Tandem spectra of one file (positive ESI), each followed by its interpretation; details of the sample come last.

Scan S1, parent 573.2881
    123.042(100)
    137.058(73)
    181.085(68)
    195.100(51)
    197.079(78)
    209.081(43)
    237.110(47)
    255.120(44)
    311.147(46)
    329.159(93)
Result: Formula candidates: C26H46NaO12+ (96% of fragment height). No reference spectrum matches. Retention time: 557 s.

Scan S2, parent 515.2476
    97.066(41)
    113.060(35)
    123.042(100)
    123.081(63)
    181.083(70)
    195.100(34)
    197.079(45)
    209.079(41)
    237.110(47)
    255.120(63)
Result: Tentative composition C21H35N6O9+. This spectrum alone may not be enough to confirm it. Estimated probability 0.62. Retention time: 609 s.
Assigned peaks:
m/z 97.066 C6H9O+
m/z 113.060 C6H9O2+
m/z 195.100 C7H11N6O+

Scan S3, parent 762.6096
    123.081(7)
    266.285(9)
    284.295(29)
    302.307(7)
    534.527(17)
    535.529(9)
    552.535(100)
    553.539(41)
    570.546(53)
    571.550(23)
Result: Probably HexCer 36:0;O4, C42H83NO10, as [M+H]+. Estimated probability 0.80. Retention time: 606 s.
Assigned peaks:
m/z 266.285 C18H36N+
m/z 284.295 C18H38NO+
m/z 302.307 C18H40NO2+
m/z 534.527 C35H68NO2+
m/z 535.529 C39H67+
m/z 552.535 C35H70NO3+
m/z 570.546 C35H72NO4+

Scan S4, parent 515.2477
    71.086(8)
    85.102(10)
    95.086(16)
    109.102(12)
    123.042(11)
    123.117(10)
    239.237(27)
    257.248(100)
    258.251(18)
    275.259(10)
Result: Fragments with one fitting formula: 123.117 C9H15+, 109.102 C8H13+, 95.086 C7H11+, 85.102 C6H13+, 71.086 C5H11+. No confident formula. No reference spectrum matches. Retention time: 528 s.

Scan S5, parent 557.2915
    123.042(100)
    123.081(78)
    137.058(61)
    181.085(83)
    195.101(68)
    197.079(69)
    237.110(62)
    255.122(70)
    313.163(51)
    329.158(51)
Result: Formula candidates: C26H46NaO11+ (100% of fragment height). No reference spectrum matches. Retention time: 613 s.

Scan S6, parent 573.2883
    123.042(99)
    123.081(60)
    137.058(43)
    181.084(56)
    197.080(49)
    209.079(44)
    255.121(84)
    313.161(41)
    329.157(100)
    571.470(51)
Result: Formula candidates: C26H46NaO12+ (86% of fragment height). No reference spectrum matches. Retention time: 613 s.

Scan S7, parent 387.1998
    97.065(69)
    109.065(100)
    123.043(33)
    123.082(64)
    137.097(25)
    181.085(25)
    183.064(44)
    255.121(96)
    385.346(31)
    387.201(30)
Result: No confident formula. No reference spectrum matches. Retention time: 639 s.

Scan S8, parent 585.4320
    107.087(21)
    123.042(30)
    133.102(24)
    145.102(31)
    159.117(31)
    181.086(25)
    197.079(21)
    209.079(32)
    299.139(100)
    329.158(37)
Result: Tentative composition C40H57O3+. Retention time: 562 s.

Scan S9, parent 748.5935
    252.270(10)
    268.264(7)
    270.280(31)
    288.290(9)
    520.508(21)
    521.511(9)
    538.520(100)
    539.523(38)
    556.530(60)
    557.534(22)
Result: Probably HexCer 35:0;O4, C41H81NO10, as [M+H]+. Estimated probability 0.89. Retention time: 583 s.
Assigned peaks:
m/z 252.270 C17H34N+
m/z 268.264 C17H34NO+
m/z 270.280 C17H36NO+
m/z 288.290 C17H38NO2+
m/z 520.508 C34H66NO2+
m/z 538.520 C34H68NO3+
m/z 556.530 C34H70NO4+

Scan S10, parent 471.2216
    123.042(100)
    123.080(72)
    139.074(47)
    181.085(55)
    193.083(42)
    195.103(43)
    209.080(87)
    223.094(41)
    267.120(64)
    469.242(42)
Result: No confident formula. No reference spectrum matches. Retention time: 552 s.

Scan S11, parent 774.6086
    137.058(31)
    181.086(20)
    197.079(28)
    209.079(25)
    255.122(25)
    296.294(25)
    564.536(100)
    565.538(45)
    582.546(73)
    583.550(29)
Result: Probably HexCer 37:1;O4, C43H83NO10, as [M+H]+. Estimated probability 0.81. Retention time: 611 s.
Assigned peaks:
m/z 296.294 C19H38NO+
m/z 564.536 C36H70NO3+
m/z 582.546 C36H72NO4+

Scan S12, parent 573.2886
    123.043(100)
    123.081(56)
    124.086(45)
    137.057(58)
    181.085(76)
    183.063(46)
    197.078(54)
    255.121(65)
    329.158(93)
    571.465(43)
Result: Formula candidates: C26H46NaO12+ (95% of fragment height). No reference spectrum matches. Retention time: 631 s.

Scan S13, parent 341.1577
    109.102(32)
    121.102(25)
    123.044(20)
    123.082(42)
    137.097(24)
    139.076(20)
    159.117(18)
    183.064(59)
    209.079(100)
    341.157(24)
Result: Tentative composition C15H26NaO7+. This spectrum alone may not be enough to confirm it. Estimated probability 0.57. Retention time: 529 s.
Assigned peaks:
m/z 109.102 C8H13+
m/z 121.102 C9H13+
m/z 137.097 C9H13O+
m/z 139.076 C8H11O2+
m/z 159.117 C12H15+
m/z 183.064 C7H12NaO4+
m/z 341.157 C15H26NaO7+ precursor

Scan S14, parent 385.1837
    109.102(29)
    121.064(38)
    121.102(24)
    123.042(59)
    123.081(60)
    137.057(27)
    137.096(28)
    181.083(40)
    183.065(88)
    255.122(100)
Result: Fragments with one fitting formula: 121.102 C9H13+, 109.102 C8H13+. Formula candidates: C17H30NaO8+ (87% of fragment height). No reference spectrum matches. Retention time: 589 s.

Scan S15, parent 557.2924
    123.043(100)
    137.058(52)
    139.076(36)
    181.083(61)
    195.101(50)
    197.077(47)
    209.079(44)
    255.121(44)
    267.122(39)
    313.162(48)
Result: Formula candidates: C26H46NaO11+ (95% of fragment height). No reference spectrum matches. Retention time: 590 s.

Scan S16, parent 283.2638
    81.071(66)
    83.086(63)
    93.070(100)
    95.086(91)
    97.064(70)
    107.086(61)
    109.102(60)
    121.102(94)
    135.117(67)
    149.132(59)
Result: C18H35O2+; most likely C18H34O2 as [M+H]+. No structure assigned. Estimated probability 0.82. Retention time: 537 s.
Assigned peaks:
m/z 81.071 C6H9+
m/z 83.086 C6H11+
m/z 93.070 C7H9+
m/z 95.086 C7H11+
m/z 97.064 C6H9O+
m/z 107.086 C8H11+
m/z 109.102 C8H13+
m/z 121.102 C9H13+
m/z 135.117 C10H15+

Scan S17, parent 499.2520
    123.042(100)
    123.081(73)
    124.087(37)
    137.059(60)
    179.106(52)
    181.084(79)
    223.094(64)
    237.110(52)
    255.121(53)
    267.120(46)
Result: No confident formula. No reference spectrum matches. Retention time: 612 s.

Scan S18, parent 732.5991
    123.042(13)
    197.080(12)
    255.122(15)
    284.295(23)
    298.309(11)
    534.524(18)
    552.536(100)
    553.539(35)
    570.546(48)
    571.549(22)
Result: C41H82NO9+; most likely C41H81NO9 as [M+H]+. No structure assigned. Class: Sphingolipids. Estimated probability 0.94. Retention time: 611 s.
Assigned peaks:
m/z 284.295 C18H38NO+
m/z 534.524 C35H68NO2+
m/z 552.536 C35H70NO3+
m/z 570.546 C35H72NO4+

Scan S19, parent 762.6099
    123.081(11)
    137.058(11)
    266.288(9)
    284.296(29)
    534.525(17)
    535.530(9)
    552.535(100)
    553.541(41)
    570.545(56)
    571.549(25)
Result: Probably HexCer 36:0;O4, C42H83NO10, as [M+H]+. Estimated probability 0.80. Retention time: 601 s.
Assigned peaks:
m/z 284.296 C18H38NO+
m/z 534.525 C35H68NO2+
m/z 535.530 C39H67+
m/z 552.535 C35H70NO3+
m/z 570.545 C35H72NO4+

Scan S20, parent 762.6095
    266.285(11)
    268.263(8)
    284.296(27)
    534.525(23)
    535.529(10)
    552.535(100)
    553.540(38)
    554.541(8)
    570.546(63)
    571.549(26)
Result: Probably HexCer 36:0;O4, C42H83NO10, as [M+H]+. Estimated probability 0.80. Retention time: 604 s.
Assigned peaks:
m/z 266.285 C18H36N+
m/z 268.263 C17H34NO+
m/z 284.296 C18H38NO+
m/z 534.525 C35H68NO2+
m/z 552.535 C35H70NO3+
m/z 570.546 C35H72NO4+

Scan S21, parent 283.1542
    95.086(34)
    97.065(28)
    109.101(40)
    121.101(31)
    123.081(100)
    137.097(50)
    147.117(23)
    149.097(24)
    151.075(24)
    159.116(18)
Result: Likely artemisinin, CC1CCC2C(C)C(=O)OC3OC4(C)CCC1C32OO4 (C15H22O5, [M+H]+). Estimated probability 0.71. Retention time: 602 s.
Assigned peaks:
m/z 95.086 C7H11+
m/z 97.065 C6H9O+
m/z 109.101 C8H13+
m/z 121.101 C9H13+
m/z 137.097 C9H13O+
m/z 147.117 C11H15+
m/z 149.097 C10H13O+
m/z 151.075 C9H11O2+
Chance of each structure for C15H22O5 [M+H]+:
artemisinin, CC1CCC2C(C)C(=O)OC3OC4(C)CCC1C32OO4: 0.71
CC1CCC2CC(=O)OC3(C)OC4(C)CCC1C23OO4: 0.05
CC1CCC23OOC(C)(O2)C2OC3(C1)C(C)C(=O)C2C: 0.04
CC1COC2OC3(C)CCC4C(C)C(=O)CC1C24OO3: 0.03
something else: 0.17

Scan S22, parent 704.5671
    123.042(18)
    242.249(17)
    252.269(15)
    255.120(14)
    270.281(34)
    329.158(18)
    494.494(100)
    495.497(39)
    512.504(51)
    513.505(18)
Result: Probably HexCer 33:0;O3, C39H77NO9, as [M+H]+. Estimated probability 0.83. Retention time: 581 s.
Assigned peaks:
m/z 242.249 C15H32NO+
m/z 252.269 C17H34N+
m/z 270.281 C17H36NO+
m/z 494.494 C32H64NO2+
m/z 512.504 C32H66NO3+

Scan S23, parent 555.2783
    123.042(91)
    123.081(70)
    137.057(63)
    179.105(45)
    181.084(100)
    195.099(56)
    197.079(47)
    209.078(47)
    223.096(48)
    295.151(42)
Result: No confident formula. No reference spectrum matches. Retention time: 605 s.

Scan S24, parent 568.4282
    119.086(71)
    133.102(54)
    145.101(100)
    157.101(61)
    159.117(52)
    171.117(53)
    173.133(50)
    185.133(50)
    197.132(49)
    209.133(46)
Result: Fragments with one fitting formula: 173.133 C13H17+, 171.117 C13H15+, 159.117 C12H15+, 157.101 C12H13+, 145.101 C11H13+, 133.102 C10H13+, 119.086 C9H11+. Formula candidates: C36H59NO2P+ (100% of fragment height). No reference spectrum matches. Retention time: 576 s.

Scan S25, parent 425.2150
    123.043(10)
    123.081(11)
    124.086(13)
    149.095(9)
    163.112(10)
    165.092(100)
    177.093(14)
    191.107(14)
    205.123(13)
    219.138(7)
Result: Tentative composition C20H34NaO8+. This spectrum alone may not be enough to confirm it. Estimated probability 0.62. Retention time: 634 s.
Assigned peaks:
m/z 149.095 C8H14NaO+
m/z 163.112 C11H15O+
m/z 165.092 C10H13O2+
m/z 177.093 C11H13O2+
m/z 191.107 C12H15O2+
m/z 205.123 C13H17O2+

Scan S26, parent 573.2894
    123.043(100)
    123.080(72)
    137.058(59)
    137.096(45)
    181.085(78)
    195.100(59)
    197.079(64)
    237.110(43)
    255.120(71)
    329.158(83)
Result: Formula candidates: C26H46NaO12+ (92% of fragment height). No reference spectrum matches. Retention time: 619 s.

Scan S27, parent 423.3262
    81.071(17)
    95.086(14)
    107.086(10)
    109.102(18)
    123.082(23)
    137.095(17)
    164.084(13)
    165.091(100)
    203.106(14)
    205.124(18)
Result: Tentative composition C29H43O2+. Estimated probability 0.90. Retention time: 601 s.
Assigned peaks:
m/z 81.071 C6H9+
m/z 95.086 C7H11+
m/z 107.086 C8H11+
m/z 109.102 C8H13+
m/z 164.084 C10H12O2+•
m/z 165.091 C10H13O2+
m/z 205.124 C13H17O2+

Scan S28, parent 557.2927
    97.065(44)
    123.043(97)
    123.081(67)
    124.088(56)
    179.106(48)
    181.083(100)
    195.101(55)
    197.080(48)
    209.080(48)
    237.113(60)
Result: No confident formula. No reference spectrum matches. Retention time: 629 s.

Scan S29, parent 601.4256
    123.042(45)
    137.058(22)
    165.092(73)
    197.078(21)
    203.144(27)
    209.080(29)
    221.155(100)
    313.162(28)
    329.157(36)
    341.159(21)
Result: Tentative composition C40H57O4+. Class: Prenol lipids. Estimated probability 0.68. Retention time: 550 s.
Assigned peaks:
m/z 165.092 C10H13O2+
m/z 203.144 C14H19O+
m/z 221.155 C14H21O2+
m/z 313.162 C23H21O+
m/z 329.157 C23H21O2+
Chance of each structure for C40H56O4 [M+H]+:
9'-cis-neoxanthin, CC(C=C=C1C(C)(C)CC(O)CC1(C)O)=CC=CC(C)=CC=CC=C(C)C=CC=C(C)C=CC12OC1(C)CC(O)CC2(C)C: 0.25
something else: 0.75

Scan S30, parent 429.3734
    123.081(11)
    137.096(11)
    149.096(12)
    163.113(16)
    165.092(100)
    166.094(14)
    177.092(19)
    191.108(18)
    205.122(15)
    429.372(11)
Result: Tentative composition C29H49O2+. Estimated probability 0.58. Retention time: 625 s.
Assigned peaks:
m/z 137.096 C9H13O+
m/z 149.096 C10H13O+
m/z 163.113 C11H15O+
m/z 165.092 C10H13O2+
m/z 177.092 C11H13O2+
m/z 191.108 C12H15O2+
m/z 205.122 C13H17O2+
m/z 429.372 C29H49O2+ precursor
Chance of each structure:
Cc1c(C)c2c(c(C)c1O)C=CC(C)(CCCC(C)CCCC(C)CCCC(C)C)O2 as [M+H]+: 0.30
Tocopherylquinone, CC1=C(C)C(=O)C(CCC(C)(O)CCCC(C)CCCC(C)CCCC(C)C)=C(C)C1=O as [M+H-H2O]+: 0.07
something else: 0.63

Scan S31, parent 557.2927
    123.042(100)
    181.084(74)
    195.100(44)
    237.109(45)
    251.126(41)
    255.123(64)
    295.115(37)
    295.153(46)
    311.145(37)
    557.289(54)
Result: No confident formula. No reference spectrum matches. Retention time: 589 s.

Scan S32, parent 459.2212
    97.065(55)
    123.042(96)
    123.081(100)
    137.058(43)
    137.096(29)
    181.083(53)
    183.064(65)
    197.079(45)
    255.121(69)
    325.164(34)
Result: Tentative composition C20H36NaO10+. This ion alone may not settle the call. Estimated probability 0.53. Retention time: 608 s.
Assigned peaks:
m/z 97.065 C6H9O+
m/z 137.096 C9H13O+
m/z 183.064 C7H12NaO4+

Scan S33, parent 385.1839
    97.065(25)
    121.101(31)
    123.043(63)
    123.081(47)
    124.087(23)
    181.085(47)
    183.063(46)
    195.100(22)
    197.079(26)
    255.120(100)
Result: Fragments with one fitting formula: 121.101 C9H13+. Formula candidates: C17H30NaO8+ (92% of fragment height). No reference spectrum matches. Retention time: 619 s.

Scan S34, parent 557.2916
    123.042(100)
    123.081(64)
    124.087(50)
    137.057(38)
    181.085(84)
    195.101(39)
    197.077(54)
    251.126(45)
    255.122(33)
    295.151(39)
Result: No confident formula. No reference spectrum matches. Retention time: 626 s.

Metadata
Species named by the depositors: Homo sapiens
Acquired on: maXis
Study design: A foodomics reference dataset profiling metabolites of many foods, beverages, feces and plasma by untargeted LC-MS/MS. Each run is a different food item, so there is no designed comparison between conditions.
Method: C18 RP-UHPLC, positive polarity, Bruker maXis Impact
Extract: ethanol
Project: CIAO C18-LC-MS/MS Positive Polarity
